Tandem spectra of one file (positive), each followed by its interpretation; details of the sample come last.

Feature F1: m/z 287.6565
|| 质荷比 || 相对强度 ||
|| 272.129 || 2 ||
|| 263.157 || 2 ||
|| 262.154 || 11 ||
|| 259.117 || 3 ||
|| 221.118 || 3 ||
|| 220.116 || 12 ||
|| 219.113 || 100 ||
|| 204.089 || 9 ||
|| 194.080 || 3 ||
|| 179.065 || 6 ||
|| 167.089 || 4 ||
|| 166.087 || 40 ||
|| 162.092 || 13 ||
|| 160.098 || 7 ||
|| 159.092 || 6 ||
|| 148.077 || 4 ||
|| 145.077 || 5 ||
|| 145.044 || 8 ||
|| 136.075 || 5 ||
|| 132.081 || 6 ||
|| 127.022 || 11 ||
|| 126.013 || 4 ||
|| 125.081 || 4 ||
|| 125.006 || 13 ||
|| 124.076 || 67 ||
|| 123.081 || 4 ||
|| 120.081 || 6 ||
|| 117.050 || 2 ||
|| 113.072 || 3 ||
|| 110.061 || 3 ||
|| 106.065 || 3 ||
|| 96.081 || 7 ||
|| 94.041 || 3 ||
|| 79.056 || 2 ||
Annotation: Not annotated. Elutes at 3.8 min.

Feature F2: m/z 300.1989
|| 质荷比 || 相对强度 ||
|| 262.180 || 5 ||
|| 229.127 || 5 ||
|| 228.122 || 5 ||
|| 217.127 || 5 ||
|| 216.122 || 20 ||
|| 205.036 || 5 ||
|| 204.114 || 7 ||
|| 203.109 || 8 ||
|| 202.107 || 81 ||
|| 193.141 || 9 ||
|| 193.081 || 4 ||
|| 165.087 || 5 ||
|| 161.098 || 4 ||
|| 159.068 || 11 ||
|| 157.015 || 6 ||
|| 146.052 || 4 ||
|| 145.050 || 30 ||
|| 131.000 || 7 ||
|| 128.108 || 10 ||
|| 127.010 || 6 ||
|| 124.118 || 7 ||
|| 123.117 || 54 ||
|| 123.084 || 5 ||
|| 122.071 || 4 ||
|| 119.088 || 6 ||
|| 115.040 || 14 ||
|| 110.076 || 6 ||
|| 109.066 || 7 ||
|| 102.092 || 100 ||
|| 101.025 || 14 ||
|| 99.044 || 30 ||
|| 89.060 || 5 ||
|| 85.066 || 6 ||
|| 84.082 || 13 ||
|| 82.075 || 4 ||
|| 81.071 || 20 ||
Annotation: Probably not a sample metabolite as such: magnesium adduct ion, MgC12H31NO4Na+. Confidence 0.56. Elutes at 3.5 min.

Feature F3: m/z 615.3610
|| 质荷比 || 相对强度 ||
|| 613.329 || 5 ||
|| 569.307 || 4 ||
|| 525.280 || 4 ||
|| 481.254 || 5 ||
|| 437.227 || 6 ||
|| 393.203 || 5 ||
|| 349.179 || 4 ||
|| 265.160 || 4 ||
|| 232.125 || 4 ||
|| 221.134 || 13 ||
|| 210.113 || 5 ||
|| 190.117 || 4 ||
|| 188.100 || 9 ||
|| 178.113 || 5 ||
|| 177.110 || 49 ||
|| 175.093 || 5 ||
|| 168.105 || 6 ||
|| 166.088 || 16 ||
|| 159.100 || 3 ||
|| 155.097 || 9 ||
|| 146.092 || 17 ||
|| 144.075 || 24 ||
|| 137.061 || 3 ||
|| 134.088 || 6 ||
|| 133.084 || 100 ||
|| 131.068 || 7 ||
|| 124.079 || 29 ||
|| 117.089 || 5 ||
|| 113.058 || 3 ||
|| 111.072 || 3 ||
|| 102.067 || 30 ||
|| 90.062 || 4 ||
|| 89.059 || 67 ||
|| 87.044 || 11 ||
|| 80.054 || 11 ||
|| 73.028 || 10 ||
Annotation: Small ions: 87.044 C4H7O2+, 73.028 C3H5O2+. Elutes at 5.2 min.

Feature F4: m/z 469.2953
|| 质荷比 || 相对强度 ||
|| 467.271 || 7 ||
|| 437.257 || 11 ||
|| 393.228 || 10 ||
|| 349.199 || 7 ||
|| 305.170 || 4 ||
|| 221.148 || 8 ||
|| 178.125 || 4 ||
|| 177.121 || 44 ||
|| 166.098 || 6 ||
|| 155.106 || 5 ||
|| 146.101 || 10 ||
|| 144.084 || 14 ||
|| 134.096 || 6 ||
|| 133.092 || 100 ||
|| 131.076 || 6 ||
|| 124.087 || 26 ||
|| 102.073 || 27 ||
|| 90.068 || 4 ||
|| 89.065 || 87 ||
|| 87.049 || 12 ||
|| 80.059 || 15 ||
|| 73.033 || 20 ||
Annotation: Small ions: 166.098 C8H12N3O+, 124.087 C6H10N3+. Elutes at 4.8 min.

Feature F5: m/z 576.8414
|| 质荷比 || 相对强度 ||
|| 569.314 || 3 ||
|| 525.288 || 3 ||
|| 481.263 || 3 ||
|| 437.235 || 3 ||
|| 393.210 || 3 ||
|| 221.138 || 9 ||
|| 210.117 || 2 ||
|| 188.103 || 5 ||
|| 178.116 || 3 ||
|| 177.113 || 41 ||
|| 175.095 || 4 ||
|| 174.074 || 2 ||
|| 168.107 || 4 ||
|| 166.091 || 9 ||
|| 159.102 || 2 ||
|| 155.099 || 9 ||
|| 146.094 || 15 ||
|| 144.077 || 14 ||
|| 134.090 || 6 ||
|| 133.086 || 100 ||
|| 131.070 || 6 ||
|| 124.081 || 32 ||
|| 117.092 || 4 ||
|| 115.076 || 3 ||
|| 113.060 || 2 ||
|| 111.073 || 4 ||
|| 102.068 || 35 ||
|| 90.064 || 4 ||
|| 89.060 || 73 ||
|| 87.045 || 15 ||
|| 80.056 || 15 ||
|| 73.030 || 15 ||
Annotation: Small ions: 133.086 C6H13O3+, 89.060 C4H9O2+, 87.045 C4H7O2+. Elutes at 5.2 min.

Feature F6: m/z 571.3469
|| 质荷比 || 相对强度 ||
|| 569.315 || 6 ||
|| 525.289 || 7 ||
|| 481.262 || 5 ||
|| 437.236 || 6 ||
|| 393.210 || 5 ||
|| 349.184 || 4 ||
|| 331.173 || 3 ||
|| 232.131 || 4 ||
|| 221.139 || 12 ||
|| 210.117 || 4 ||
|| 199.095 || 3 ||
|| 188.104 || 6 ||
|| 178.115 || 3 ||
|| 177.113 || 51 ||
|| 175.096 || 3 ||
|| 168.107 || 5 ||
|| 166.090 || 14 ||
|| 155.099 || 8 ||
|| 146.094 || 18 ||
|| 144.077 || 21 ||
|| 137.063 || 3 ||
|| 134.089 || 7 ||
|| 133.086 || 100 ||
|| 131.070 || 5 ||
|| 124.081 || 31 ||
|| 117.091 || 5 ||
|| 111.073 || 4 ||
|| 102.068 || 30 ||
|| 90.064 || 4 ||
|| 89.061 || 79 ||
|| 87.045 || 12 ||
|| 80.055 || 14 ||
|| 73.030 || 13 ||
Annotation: Small ions: 133.086 C6H13O3+, 89.061 C4H9O2+, 87.045 C4H7O2+. Elutes at 5.2 min.

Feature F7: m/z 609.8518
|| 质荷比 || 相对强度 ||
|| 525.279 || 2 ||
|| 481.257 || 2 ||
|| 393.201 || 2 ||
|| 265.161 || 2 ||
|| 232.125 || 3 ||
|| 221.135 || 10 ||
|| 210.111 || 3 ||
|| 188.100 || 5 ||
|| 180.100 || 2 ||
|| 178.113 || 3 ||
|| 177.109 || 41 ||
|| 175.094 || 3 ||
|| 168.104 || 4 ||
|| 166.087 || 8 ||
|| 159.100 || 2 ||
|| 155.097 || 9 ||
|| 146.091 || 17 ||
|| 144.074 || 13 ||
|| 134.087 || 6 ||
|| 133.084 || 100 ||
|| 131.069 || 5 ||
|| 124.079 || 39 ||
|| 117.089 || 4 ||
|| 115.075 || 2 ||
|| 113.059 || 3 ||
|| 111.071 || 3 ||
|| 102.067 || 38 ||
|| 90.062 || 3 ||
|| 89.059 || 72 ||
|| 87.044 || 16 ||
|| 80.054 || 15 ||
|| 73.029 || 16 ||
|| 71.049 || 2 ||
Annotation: Small ions: 89.059 C4H9O2+, 87.044 C4H7O2+, 73.029 C3H5O2+. Elutes at 5.2 min.

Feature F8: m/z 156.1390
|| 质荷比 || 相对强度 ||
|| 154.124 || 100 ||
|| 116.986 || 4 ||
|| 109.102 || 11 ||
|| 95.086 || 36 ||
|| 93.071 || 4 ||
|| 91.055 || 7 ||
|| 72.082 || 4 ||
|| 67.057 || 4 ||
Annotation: Composition C9H18NO+; not identified further. Elutes at 4.1 min.

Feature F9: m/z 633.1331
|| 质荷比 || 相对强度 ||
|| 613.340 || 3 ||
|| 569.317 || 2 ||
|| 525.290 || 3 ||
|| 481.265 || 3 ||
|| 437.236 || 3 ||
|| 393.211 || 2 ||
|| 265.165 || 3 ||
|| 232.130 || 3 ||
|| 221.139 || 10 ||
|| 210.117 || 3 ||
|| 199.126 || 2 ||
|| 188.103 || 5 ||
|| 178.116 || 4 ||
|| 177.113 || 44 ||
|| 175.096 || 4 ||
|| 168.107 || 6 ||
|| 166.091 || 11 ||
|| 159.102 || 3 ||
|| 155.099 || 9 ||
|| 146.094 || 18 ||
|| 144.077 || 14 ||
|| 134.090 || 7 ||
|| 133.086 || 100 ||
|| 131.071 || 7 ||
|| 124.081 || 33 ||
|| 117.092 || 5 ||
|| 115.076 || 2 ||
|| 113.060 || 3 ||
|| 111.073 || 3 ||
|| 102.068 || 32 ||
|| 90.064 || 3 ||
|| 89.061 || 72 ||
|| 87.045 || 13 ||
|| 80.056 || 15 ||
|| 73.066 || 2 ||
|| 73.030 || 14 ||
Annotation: Small ions: 133.086 C6H13O3+, 89.061 C4H9O2+, 87.045 C4H7O2+. Elutes at 5.2 min.

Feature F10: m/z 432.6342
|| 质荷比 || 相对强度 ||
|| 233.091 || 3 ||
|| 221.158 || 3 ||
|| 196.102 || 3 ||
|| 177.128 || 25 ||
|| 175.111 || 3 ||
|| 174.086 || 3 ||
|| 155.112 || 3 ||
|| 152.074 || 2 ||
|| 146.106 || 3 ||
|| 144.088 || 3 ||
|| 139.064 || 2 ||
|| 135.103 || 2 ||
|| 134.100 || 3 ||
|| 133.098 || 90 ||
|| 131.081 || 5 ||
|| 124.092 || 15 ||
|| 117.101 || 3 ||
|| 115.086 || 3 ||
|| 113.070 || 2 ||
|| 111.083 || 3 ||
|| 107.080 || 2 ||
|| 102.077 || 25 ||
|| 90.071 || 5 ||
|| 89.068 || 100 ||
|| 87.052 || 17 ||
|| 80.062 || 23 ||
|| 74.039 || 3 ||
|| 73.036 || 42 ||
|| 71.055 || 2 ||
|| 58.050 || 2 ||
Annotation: Small ions: 133.098 C5H13N2O2+, 131.081 C5H11N2O2+. Elutes at 4.7 min.

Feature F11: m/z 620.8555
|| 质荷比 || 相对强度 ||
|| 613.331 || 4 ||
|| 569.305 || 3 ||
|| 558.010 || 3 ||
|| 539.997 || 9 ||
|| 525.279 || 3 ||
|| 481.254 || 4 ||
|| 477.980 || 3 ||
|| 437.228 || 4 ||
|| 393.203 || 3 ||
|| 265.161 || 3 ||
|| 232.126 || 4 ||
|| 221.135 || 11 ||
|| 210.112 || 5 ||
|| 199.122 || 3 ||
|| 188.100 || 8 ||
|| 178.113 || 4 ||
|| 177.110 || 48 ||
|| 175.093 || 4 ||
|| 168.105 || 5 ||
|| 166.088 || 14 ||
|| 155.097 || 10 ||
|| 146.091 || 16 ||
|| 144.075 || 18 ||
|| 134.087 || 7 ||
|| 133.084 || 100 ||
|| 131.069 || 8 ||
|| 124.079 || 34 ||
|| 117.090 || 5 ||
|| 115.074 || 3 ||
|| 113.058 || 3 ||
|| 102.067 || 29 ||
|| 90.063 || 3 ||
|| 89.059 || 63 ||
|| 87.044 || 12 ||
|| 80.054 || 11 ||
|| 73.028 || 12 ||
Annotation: Small ions: 89.059 C4H9O2+, 87.044 C4H7O2+, 73.028 C3H5O2+. Elutes at 5.2 min.

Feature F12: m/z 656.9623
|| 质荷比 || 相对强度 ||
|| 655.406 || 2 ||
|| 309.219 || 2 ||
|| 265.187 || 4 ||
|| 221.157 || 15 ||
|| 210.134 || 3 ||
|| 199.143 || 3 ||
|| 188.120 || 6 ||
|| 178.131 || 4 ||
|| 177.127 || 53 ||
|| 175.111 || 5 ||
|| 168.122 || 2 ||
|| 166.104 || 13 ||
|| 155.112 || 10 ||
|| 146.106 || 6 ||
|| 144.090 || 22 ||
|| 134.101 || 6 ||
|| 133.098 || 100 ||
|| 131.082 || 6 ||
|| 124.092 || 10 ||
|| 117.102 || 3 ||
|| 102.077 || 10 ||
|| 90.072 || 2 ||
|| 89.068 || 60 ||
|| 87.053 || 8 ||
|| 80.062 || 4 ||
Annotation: Small ions: 133.098 C5H13N2O2+, 131.082 C5H11N2O2+. Elutes at 4.7 min.

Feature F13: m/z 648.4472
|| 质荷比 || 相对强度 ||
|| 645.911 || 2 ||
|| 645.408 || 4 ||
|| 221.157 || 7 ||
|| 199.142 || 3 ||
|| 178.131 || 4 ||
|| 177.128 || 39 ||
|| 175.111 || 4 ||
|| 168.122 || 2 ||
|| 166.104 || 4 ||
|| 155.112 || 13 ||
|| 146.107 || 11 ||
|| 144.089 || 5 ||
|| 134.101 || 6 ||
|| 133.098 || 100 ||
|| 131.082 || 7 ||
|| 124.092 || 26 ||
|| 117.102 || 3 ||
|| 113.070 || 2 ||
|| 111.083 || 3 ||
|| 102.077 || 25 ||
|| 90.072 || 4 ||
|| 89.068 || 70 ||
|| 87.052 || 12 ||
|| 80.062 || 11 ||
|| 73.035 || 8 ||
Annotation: Small ions: 133.098 C5H13N2O2+, 131.082 C5H11N2O2+. Elutes at 4.7 min.

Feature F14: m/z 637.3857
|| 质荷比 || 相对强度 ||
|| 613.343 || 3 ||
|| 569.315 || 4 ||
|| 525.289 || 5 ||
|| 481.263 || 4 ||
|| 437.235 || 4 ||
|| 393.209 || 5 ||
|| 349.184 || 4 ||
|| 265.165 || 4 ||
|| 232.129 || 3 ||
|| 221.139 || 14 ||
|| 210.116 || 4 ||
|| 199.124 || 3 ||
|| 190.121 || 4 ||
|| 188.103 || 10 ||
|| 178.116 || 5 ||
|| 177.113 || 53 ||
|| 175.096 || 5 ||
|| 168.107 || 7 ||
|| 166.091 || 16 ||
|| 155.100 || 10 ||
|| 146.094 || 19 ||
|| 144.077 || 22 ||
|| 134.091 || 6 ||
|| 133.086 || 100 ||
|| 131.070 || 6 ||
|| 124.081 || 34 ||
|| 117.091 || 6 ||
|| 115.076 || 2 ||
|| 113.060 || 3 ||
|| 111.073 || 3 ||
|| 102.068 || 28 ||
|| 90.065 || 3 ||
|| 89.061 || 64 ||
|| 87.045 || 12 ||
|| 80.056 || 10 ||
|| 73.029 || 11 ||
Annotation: Small ions: 133.086 C6H13O3+, 89.061 C4H9O2+, 87.045 C4H7O2+, 73.029 C3H5O2+. Elutes at 5.2 min.

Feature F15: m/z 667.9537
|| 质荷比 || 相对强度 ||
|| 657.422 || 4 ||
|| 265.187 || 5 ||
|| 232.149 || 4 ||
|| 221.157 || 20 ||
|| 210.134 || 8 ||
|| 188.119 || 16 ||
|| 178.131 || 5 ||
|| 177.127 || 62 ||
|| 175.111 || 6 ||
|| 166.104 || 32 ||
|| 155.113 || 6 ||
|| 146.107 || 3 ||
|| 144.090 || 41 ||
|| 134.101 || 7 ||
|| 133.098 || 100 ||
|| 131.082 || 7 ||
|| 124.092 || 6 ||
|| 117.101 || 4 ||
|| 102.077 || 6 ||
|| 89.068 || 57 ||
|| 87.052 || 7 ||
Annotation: Small ions: 133.098 C5H13N2O2+, 131.082 C5H11N2O2+. Elutes at 4.7 min.

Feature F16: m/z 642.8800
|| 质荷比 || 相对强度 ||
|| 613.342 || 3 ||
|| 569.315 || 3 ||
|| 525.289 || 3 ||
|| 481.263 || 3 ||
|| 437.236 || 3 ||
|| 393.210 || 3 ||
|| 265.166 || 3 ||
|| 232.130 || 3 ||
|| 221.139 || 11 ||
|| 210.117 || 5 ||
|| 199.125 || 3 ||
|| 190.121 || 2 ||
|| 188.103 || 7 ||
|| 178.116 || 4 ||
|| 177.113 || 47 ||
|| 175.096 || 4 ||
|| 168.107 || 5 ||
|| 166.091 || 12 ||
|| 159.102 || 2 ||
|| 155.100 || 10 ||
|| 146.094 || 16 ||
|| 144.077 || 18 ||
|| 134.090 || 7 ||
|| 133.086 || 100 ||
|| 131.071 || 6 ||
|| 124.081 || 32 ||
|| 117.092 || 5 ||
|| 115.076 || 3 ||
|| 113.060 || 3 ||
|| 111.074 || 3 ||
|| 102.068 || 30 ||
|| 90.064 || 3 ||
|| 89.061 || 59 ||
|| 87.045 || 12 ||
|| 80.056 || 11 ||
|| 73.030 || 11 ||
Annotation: Small ions: 133.086 C6H13O3+, 131.071 C6H11O3+, 117.092 C6H13O2+, 89.061 C4H9O2+. Elutes at 5.2 min.

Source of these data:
Species: Homo sapiens
Mass spectrometer: maXis
Preparation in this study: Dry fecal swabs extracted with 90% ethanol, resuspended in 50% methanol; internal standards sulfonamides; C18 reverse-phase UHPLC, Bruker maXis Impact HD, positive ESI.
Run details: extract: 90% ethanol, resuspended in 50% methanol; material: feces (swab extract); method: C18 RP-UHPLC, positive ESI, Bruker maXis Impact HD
Data set: feeding study
MassIVE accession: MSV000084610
